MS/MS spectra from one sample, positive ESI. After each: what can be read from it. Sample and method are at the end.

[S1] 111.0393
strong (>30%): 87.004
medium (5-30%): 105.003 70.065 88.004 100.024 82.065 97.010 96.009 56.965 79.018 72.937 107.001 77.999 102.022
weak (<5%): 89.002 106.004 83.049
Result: No confident match or formula. RT = 2.8 min

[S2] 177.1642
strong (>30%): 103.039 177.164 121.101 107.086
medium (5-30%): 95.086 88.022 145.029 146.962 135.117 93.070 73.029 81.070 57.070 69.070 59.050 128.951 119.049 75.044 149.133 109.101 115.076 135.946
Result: Ion formula probably C13H21+. RT = 3.0 min

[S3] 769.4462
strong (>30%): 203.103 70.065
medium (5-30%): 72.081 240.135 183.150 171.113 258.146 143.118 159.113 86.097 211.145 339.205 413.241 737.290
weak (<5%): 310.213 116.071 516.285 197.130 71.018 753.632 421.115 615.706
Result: Ion C35H61N8O11+, likely [M+H]+ of C35H60N8O11; structure open. Confidence 0.90. RT = 2.7 min.
Annotated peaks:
- 70.065 C4H8N+
- 72.081 C4H10N+
- 86.097 C5H12N+
- 116.071 C5H10NO2+
- 143.118 C7H15N2O+
- 159.113 C7H15N2O2+
- 171.113 C8H15N2O2+
- 183.150 C10H19N2O+
- 203.103 C8H15N2O4+
- 211.145 C11H19N2O2+
- 240.135 C11H18N3O3+
- 310.213 C16H28N3O3+

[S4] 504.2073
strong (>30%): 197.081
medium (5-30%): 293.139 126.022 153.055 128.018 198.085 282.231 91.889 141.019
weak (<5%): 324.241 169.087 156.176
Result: Fragments with one fitting formula: 153.055 C8H9O3+, 141.019 C6H5O4+. RT = 3.1 min

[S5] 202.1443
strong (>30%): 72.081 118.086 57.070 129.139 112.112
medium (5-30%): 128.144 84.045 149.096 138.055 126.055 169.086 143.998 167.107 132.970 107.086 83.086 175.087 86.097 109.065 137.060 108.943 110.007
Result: Ion formula probably C10H20NO3+. This scan alone may not settle the call. Confidence 0.88. RT = 2.9 min.
Annotated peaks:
- 57.070 C4H9+
- 83.086 C6H11+
- 107.086 C8H11+ (C2H9NO3 lost)
- 109.065 C7H9O+ (C3H11NO2 lost)
- 149.096 C10H13O+ (2 H2O + NH3 lost)
- 167.107 C10H15O2+ (H2O + NH3 lost)

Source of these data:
Species: Mus musculus
Acquired on: Q Exactive
Study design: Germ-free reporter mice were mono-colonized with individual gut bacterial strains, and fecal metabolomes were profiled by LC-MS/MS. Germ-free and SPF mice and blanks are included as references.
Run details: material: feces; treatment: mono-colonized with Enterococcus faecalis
Dataset: Mono-Colonized GF Reporter Mice
